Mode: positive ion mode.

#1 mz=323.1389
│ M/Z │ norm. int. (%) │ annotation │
│ 323.1389 │ 100 │ C19H19N2O3+ (precursor) │
│ 281.1284 │ 32 │ C17H17N2O2+ (C2H2O lost) │
│ 237.1387 │ 32 │ C16H17N2+ (C3H2O3 lost) │
│ 263.1175 │ 14 │ C17H15N2O+ (C2H4O2 lost) │
│ 184.9769 │ 9 │  │
│ 150.0549 │ 8 │ C8H8NO2+ │
│ 108.0807 │ 6 │ C7H10N+ │
│ 279.1493 │ 6 │ C18H19N2O+ (CO2 lost) │
│ 88.9529 │ 5 │  │
│ 130.0651 │ 4 │ C9H8N+ │
│ 220.1113 │ 4 │ C16H14N+ │
│ 305.1294 │ 4 │ C19H17N2O2+ (H2O lost) │
│ 235.1229 │ 3 │ C16H15N2+ (C3H4O3 lost) │
│ 262.1227 │ 3 │ C18H16NO+ (CH3NO2 lost) │
│ 236.1303 │ 3 │  │
│ 261.1393 │ 3 │ C18H17N2+ (CH2O3 lost) │
│ 152.0706 │ 3 │ C8H10NO2+ │
│ 232.1130 │ 3 │ C17H14N+ (C2H5NO3 lost) │
│ 174.0921 │ 3 │ C11H12NO+ │
│ 278.1176 │ 3 │ C18H16NO2+ (CH3NO lost) │
│ 160.0759 │ 3 │ C10H10NO+ │
│ 307.8903 │ 3 │  │
ID: Ion C19H19N2O3+, likely [M+H]+ of C19H18N2O3; structure open. Estimated probability 0.89. tR 1.6 min.

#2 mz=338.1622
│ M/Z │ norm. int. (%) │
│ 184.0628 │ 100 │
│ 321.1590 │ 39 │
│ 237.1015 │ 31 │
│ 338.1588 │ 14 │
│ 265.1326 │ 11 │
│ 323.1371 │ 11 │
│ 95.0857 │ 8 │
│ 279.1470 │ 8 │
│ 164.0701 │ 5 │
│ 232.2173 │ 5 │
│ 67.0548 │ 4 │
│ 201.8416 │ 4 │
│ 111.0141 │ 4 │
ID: Small ions: 95.0857 C7H11+. No formula scored well. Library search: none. tR 3.2 min.

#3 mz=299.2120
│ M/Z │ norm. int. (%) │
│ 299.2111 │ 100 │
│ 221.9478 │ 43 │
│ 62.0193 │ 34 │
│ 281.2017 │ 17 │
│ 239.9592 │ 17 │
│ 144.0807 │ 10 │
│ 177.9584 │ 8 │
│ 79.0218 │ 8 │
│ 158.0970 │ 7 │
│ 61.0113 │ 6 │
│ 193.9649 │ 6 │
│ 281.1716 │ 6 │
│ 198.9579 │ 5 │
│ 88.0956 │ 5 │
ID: Mass differences fit H2O to 281.2017. Small ions: 158.0970 C11H12N+. No formula scored well. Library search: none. tR 1.7 min.

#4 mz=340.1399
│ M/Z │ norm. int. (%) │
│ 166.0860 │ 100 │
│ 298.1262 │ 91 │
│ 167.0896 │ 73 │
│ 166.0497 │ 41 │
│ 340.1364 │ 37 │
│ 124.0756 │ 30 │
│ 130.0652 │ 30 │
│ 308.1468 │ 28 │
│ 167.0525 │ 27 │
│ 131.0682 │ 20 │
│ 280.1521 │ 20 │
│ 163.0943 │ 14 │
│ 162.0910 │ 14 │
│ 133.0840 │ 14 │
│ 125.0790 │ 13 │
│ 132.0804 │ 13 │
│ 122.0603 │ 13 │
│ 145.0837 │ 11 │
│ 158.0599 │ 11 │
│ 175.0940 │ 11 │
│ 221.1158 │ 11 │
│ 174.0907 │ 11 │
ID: Ion formula probably C19H19N2O4+. The selected precursor is its M+1 isotope peak. tR 2.0 min.

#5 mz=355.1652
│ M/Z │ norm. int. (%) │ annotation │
│ 355.1644 │ 100 │ C20H23N2O4+ (precursor) │
│ 158.0596 │ 31 │ C10H8NO+ │
│ 130.0648 │ 26 │ C9H8N+ │
│ 337.1562 │ 10 │ C20H21N2O3+ (H2O lost) │
│ 132.0441 │ 10 │ C8H6NO+ │
│ 331.9163 │ 8 │  │
│ 281.1302 │ 8 │ C17H17N2O2+ (C3H6O2 lost) │
│ 124.0755 │ 8 │ C7H10NO+ │
│ 277.1329 │ 7 │ C18H17N2O+ (C2H6O3 lost) │
│ 219.8439 │ 5 │  │
│ 91.0542 │ 5 │ C7H7+ │
ID: Ion formula probably C20H23N2O4+. Estimated probability 0.83. tR 2.6 min.
Ranked candidates for C20H22N2O4 [M+H]+: COc1cccc(OCC(O)CNC(=O)c2cccc3c2ccn3C)c1, p=0.04; CC=C1C[N+]2([O-])CCC34C(=O)c5ccccc5N3C(C(=O)OC)C1CC42, p=0.03; CC=C1CN2C=CC3(O)c4ccccc4N4C(C(=O)OC)C1CC2C43O (in silico), p=0.03; other, p=0.90

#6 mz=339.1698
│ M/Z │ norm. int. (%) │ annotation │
│ 339.1704 │ 100 │ C20H23N2O3+ (precursor) │
│ 297.1229 │ 76 │ C17H17N2O3+ (C3H6 lost) │
│ 166.0860 │ 58 │ C9H12NO2+ │
│ 166.0497 │ 55 │ C8H8NO3+ │
│ 132.0806 │ 24 │ C9H10N+ │
│ 124.0756 │ 23 │ C7H10NO+ │
│ 130.0649 │ 22 │ C9H8N+ │
│ 174.0912 │ 15 │ C11H12NO+ │
│ 144.0806 │ 15 │ C10H10N+ │
│ 279.1482 │ 12 │ C18H19N2O+ (C2H4O2 lost) │
│ 184.0752 │ 11 │ C12H10NO+ │
│ 307.1439 │ 11 │ C19H19N2O2+ (CH4O lost) │
│ 158.0601 │ 8 │ C10H8NO+ │
│ 156.0807 │ 8 │ C11H10N+ │
│ 122.0597 │ 8 │ C7H8NO+ │
│ 162.0912 │ 7 │ C10H12NO+ │
│ 237.1019 │ 6 │ C15H13N2O+ │
│ 81.0702 │ 6 │ C6H9+ │
│ 262.1225 │ 6 │ C18H16NO+ (C2H7NO2 lost) │
│ 265.1329 │ 6 │ C17H17N2O+ (C3H6O2 lost) │
│ 220.1121 │ 6 │ C16H14N+ │
│ 208.0964 │ 5 │ C11H14NO3+ │
ID: Likely Perivine, CC=C1CNC2Cc3c([nH]c4ccccc34)C(=O)CC1C2C(=O)OC or a close isomer (C20H22N2O3, [M+H]+). Estimated probability 0.70. tR 2.0 min.
Ranked candidates for C20H22N2O3 [M+H]+: Perivine, CC=C1CNC2Cc3c([nH]c4ccccc34)C(=O)CC1C2C(=O)OC, p=0.35; other, p=0.65

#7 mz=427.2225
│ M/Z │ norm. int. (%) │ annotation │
│ 427.2220 │ 100 │ C24H31N2O5+ (precursor) │
│ 344.1498 │ 17 │ C19H22NO5+ (C5H9N lost) │
│ 312.1230 │ 12 │ C18H18NO4+ │
│ 216.1018 │ 11 │ C13H14NO2+ │
│ 217.1099 │ 11 │  │
│ 242.1167 │ 7 │ C15H16NO2+ │
│ 230.1186 │ 5 │ C14H16NO2+ │
│ 190.0858 │ 5 │ C11H12NO2+ │
│ 238.9876 │ 4 │  │
│ 84.0815 │ 4 │ C5H10N+ │
│ 292.0471 │ 4 │  │
ID: Ion C24H31N2O5+, likely [M+H]+ of C24H30N2O5; structure open. Estimated probability 0.73. tR 1.9 min.
Ranked candidates: COC(=O)C1=COC(C)C2C[N+]3(C)CCc4c([nH]c5cc(OC)c(OC)cc45)C3CC12 as [M]+ (in silico), p=0.09; COC(=O)C1=COC(C)C2CN3CCc4c([nH]c5cc(OC)c(OC)cc45)C3(C)CC12 as [M+H]+, p=0.09; other, p=0.82

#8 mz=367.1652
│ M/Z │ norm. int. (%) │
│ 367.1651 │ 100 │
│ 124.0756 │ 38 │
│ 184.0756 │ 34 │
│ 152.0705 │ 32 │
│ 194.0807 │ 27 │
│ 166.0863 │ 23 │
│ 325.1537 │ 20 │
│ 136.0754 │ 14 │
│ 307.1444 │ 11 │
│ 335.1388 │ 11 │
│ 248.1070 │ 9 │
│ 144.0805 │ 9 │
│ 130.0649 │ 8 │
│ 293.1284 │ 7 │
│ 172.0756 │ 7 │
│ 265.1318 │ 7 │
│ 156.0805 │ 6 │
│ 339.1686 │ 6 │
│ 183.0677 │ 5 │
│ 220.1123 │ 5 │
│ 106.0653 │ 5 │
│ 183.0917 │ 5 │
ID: Mass differences fit CO to 339.1686, CH4O to 335.1388, C2H2O to 325.1537, C2H4O2 to 307.1444. Candidate ion formulas, none certain: C21H23N2O4+ 0.79. The first would be C21H22N2O4 as [M+H]+. Assuming C21H23N2O4+: fragments: 339.1686 C20H23N2O3+, 335.1388 C20H19N2O3+, 325.1537 C19H21N2O3+, 307.1444 C19H19N2O2+, 293.1284 C18H17N2O2+, 248.1070 C17H14NO+, 220.1123 C16H14N+, 194.0807 C10H12NO3+, 184.0756 C12H10NO+, 183.0917 C12H11N2+, 172.0756 C11H10NO+, 166.0863 C9H12NO2+, 156.0805 C11H10N+, 152.0705 C8H10NO2+, 144.0805 C10H10N+, 136.0754 C8H10NO+, 130.0649 C9H8N+, 124.0756 C7H10NO+, 106.0653 C7H8N+. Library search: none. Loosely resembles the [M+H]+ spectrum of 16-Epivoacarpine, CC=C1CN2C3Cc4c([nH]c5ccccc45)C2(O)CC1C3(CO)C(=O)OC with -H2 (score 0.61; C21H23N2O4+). tR 2.5 min.

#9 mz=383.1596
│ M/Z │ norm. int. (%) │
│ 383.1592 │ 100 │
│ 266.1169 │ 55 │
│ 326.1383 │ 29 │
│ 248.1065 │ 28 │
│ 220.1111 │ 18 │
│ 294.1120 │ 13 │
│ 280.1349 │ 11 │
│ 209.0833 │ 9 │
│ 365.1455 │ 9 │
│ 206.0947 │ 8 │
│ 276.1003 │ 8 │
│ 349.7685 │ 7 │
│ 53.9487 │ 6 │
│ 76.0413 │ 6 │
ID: Candidate ion formulas, none certain: C21H23N2O5+ 0.80. The first would be C21H22N2O5 as [M+H]+. Assuming C21H23N2O5+: fragments: 326.1383 C19H20NO4+, 294.1120 C18H16NO3+, 280.1349 C18H18NO2+, 276.1003 C18H14NO2+, 266.1169 C17H16NO2+, 248.1065 C17H14NO+, 220.1111 C16H14N+. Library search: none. tR 2.4 min.

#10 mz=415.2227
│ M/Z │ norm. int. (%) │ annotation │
│ 415.2227 │ 100 │ C23H31N2O5+ (precursor) │
│ 174.0909 │ 47 │ C11H12NO+ │
│ 254.1379 │ 26 │ C13H20NO4+ │
│ 242.1377 │ 8 │ C12H20NO4+ │
│ 188.1070 │ 6 │ C12H14NO+ │
│ 235.9274 │ 4 │  │
│ 272.2223 │ 4 │  │
│ 63.8933 │ 4 │  │
│ 208.8423 │ 4 │  │
│ 57.9922 │ 3 │ CNO2+ │
│ 52.9150 │ 3 │  │
ID: [M+H]+ of C23H30N2O5, probably Methyle reserpate, COC(=O)C1C2CC3c4[nH]c5cc(OC)ccc5c4CCN3CC2CC(O)C1OC. Estimated probability 0.76. tR 1.8 min.
Ranked candidates for C23H30N2O5 [M+H]+: Methyle reserpate, COC(=O)C1C2CC3c4[nH]c5cc(OC)ccc5c4CCN3CC2CC(O)C1OC, p=0.76; other, p=0.24

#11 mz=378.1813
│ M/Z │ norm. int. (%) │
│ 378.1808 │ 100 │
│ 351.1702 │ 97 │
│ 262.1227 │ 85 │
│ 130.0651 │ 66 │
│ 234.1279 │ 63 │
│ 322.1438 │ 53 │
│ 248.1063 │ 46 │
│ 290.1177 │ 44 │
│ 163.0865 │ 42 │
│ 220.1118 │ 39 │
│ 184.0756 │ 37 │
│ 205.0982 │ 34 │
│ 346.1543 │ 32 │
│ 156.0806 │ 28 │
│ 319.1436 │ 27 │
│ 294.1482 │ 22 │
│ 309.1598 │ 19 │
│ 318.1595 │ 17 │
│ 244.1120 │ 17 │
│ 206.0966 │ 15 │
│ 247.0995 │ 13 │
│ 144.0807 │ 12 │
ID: Mass differences fit HCN to 351.1702, CH4O to 346.1543, C2H4O2 to 318.1595. Candidate ion formulas, none certain: C22H24N3O3+ 0.42. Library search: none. tR 3.1 min.

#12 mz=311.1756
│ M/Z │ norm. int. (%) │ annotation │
│ 222.1272 │ 100 │ C16H16N+ (C3H7NO2 lost) │
│ 311.1745 │ 61 │ C19H23N2O2+ (precursor) │
│ 293.1642 │ 16 │ C19H21N2O+ (H2O lost) │
│ 258.8211 │ 6 │  │
│ 298.1478 │ 6 │  │
│ 106.9733 │ 6 │  │
│ 63.8884 │ 5 │  │
ID: Ion formula probably C19H23N2O2+. Estimated probability 0.75. tR 1.7 min.

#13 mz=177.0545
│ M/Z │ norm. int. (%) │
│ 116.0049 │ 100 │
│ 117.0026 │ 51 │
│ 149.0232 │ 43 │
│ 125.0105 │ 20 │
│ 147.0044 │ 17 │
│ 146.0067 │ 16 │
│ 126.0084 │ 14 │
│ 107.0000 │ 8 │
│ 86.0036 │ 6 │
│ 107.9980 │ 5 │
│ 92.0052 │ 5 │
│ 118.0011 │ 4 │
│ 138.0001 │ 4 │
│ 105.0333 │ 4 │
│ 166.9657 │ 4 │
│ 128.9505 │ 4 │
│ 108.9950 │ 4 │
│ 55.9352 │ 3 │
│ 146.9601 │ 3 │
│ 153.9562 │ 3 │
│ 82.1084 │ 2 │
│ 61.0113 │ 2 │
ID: Ion formula C10H9O3+; adduct and structure open. Possibly formed in the source. Some main peaks are unassigned, so the spectrum may be mixed. tR 3.3 min.

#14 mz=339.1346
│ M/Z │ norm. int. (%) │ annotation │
│ 297.1231 │ 100 │ C17H17N2O3+ (C2H2O lost) │
│ 166.0862 │ 87 │ C9H12NO2+ │
│ 166.0498 │ 82 │ C8H8NO3+ │
│ 339.1331 │ 52 │ C19H19N2O4+ (precursor) │
│ 130.0650 │ 30 │ C9H8N+ │
│ 132.0807 │ 28 │ C9H10N+ │
│ 124.0758 │ 27 │ C7H10NO+ │
│ 144.0806 │ 21 │ C10H10N+ │
│ 174.0913 │ 20 │ C11H12NO+ │
│ 279.1482 │ 19 │  │
│ 307.1433 │ 17 │  │
│ 184.0752 │ 14 │ C12H10NO+ │
│ 162.0913 │ 13 │ C10H12NO+ │
│ 122.0600 │ 13 │ C7H8NO+ │
│ 158.0601 │ 12 │ C10H8NO+ │
│ 156.0808 │ 9 │ C11H10N+ │
│ 265.0961 │ 9 │ C16H13N2O2+ (C3H6O2 lost) │
│ 237.1020 │ 9 │ C15H13N2O+ │
│ 262.1222 │ 8 │ C18H16NO+ (CH3NO3 lost) │
│ 248.1074 │ 8 │ C17H14NO+ (C2H5NO3 lost) │
│ 265.1334 │ 7 │ C17H17N2O+ (C2H2O3 lost) │
│ 234.1276 │ 7 │ C17H16N+ │
ID: Ion C19H19N2O4+, likely [M+H]+ of C19H18N2O4; structure open. Estimated probability 0.88. tR 2.0 min.

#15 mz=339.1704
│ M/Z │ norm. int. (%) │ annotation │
│ 339.1695 │ 100 │ C20H23N2O3+ (precursor) │
│ 166.0859 │ 30 │ C9H12NO2+ │
│ 124.0753 │ 20 │ C7H10NO+ │
│ 144.0809 │ 16 │ C10H10N+ │
│ 307.1435 │ 16 │ C19H19N2O2+ (CH4O lost) │
│ 121.0647 │ 9 │ C8H9O+ │
│ 130.0649 │ 9 │ C9H8N+ indolylmethyl (quinolinium) │
│ 174.0913 │ 8 │ C11H12NO+ │
│ 240.2433 │ 8 │  │
│ 220.1114 │ 8 │ C16H14N+ │
│ 294.0830 │ 8 │  │
│ 184.0757 │ 8 │ C12H10NO+ │
│ 103.0965 │ 6 │  │
│ 54.0653 │ 5 │  │
ID: [M+H]+ of C20H22N2O3, probably Perivine, CC=C1CNC2Cc3c([nH]c4ccccc34)C(=O)CC1C2C(=O)OC. Estimated probability 0.86. tR 3.4 min.
Ranked candidates for C20H22N2O3 [M+H]+: Perivine, CC=C1CNC2Cc3c([nH]c4ccccc34)C(=O)CC1C2C(=O)OC, p=0.86; CC=C1CN2C3Cc4c([nH]c5ccccc45)C2(O)CC1C3C(=O)OC, p=0.05; other, p=0.09

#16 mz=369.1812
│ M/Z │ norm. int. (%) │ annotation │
│ 172.0754 │ 100 │ C11H10NO+ │
│ 369.1806 │ 67 │ C21H25N2O4+ (precursor) │
│ 351.1698 │ 17 │ C21H23N2O3+ (H2O lost) │
│ 325.1555 │ 10 │ C19H21N2O3+ (C2H4O lost) │
│ 196.0612 │ 7 │ C9H10NO4+ │
│ 320.0919 │ 7 │  │
│ 152.0700 │ 6 │ C8H10NO2+ │
│ 158.0596 │ 6 │ C10H8NO+ │
│ 137.0234 │ 6 │ C7H5O3+ │
│ 278.0818 │ 6 │  │
│ 202.9127 │ 5 │  │
│ 76.9888 │ 4 │  │
│ 147.1057 │ 4 │  │
│ 114.1449 │ 4 │  │
ID: Ion C21H25N2O4+, likely [M+H]+ of C21H24N2O4; structure open. Estimated probability 0.85. tR 1.6 min.

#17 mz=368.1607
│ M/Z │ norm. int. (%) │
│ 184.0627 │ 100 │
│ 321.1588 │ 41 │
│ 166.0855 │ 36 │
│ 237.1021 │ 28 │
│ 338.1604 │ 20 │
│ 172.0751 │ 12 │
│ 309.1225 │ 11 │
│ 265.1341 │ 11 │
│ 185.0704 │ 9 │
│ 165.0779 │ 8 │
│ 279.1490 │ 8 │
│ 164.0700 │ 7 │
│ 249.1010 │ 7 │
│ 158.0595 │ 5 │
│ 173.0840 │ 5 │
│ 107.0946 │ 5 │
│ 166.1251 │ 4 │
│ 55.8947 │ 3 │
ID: Candidate ion formulas, none certain: C20H22N3O4+ 0.77. The first would be C20H21N3O4 as [M+H]+. Assuming C20H22N3O4+: fragment formulas: 309.1225 C18H17N2O3+, 279.1490 C18H19N2O+, 265.1341 C17H17N2O+, 249.1010 C16H13N2O+, 237.1021 C15H13N2O+, 185.0704 C11H9N2O+, 172.0751 C11H10NO+, 166.0855 C9H12NO2+, 164.0700 C9H10NO2+, 158.0595 C10H8NO+. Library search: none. tR 3.2 min.

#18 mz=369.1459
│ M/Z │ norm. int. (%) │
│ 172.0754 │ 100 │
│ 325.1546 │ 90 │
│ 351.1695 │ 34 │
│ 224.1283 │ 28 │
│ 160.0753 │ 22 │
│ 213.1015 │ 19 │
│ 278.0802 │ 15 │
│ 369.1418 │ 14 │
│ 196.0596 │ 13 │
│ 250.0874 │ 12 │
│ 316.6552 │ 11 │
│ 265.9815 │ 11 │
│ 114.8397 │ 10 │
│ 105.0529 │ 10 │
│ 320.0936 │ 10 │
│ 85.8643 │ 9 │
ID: Mass differences fit CO2 to 325.1546, C3H9NO2 to 278.0802. No formula scored well. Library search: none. tR 1.7 min.

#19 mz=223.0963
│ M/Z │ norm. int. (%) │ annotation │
│ 149.0230 │ 100 │ C8H5O3+ (C4H10O lost) │
│ 62.0190 │ 34 │  │
│ 177.0542 │ 29 │ C10H9O3+ (C2H6O lost) │
│ 155.9742 │ 12 │  │
│ 200.9723 │ 12 │  │
│ 177.9560 │ 11 │  │
│ 180.9840 │ 9 │  │
│ 154.9467 │ 7 │  │
│ 84.9601 │ 7 │  │
│ 156.9812 │ 5 │  │
│ 151.9588 │ 4 │  │
│ 172.9581 │ 4 │  │
│ 156.9616 │ 4 │  │
│ 121.0269 │ 3 │  │
│ 61.0113 │ 3 │  │
│ 55.9349 │ 3 │  │
│ 136.9344 │ 3 │  │
│ 130.8787 │ 3 │  │
│ 71.9296 │ 3 │  │
│ 105.8502 │ 3 │  │
│ 74.0078 │ 3 │  │
│ 61.9618 │ 2 │  │
ID: [M+H]+ of C12H14O4, probably Diethyl phthalate, CCOC(=O)c1ccccc1C(=O)OCC. Estimated probability 0.88. tR 3.2 min.
Ranked candidates for C12H14O4 [M+H]+: Diethyl phthalate, CCOC(=O)c1ccccc1C(=O)OCC, p=0.88; 3,3-diethoxy-2-benzofuran-1-one, CCOC1(OCC)OC(=O)c2ccccc21, p=0.05; other, p=0.07

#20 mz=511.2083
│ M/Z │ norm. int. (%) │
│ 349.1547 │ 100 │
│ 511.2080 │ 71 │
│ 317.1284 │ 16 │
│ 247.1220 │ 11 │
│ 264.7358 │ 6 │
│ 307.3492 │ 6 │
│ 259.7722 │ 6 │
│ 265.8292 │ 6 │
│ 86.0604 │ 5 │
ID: Mass differences fit C6H10O5 to 349.1547. Small ions: 86.0604 C4H8NO+. No formula scored well. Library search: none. tR 1.8 min.

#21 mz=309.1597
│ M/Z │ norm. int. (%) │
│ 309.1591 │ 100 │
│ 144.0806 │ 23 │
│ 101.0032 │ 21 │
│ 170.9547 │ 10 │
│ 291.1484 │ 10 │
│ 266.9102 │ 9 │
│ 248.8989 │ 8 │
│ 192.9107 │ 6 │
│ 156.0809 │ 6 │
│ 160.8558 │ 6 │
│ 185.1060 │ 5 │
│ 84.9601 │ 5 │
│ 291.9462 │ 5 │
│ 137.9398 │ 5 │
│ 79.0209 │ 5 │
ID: Mass differences fit H2O to 291.1484. Small ions: 156.0809 C11H10N+. No formula scored well. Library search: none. tR 2.5 min.

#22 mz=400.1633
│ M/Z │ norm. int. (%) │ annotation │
│ 400.1624 │ 100 │ C22H23N3NaO3+ (precursor) │
│ 351.1697 │ 40 │ C21H23N2O3+ (CNNa lost) │
│ 373.1516 │ 27 │ C21H22N2NaO3+ (HCN lost) │
│ 144.0805 │ 22 │ C10H10N+ │
│ 291.1478 │ 18 │  │
│ 169.0754 │ 10 │  │
│ 109.0646 │ 8 │ C7H9O+ │
│ 208.0961 │ 6 │  │
│ 81.0700 │ 5 │ C6H9+ │
│ 209.0717 │ 5 │ C13H9N2O+ │
│ 134.8394 │ 4 │  │
│ 327.8731 │ 4 │  │
│ 110.9938 │ 4 │  │
│ 356.1907 │ 4 │  │
│ 130.0638 │ 3 │  │
│ 53.9748 │ 3 │  │
ID: Ion C22H23N3NaO3+, likely [M+Na]+ of C22H23N3O3; structure open. Another ion of the same compound would help confirm this. Estimated probability 0.81. tR 3.1 min.

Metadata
MS platform: LTQ Orbitrap
Preparation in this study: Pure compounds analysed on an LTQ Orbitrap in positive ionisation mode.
Method: LTQ Orbitrap, positive mode
Run type: standard
Material: pure plant-derived natural compound
Project: MSMS-Chooser-[PF021361-STds]
MassIVE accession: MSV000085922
